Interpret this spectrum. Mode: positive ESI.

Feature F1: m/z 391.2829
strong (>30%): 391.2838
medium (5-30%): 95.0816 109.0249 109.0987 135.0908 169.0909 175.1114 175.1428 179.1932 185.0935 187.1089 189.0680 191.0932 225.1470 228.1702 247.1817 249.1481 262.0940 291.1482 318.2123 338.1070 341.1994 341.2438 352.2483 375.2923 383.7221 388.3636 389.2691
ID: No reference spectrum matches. Formula: undetermined. Small ions: 135.0908 C8H11N2+. Retention time: 360 s.
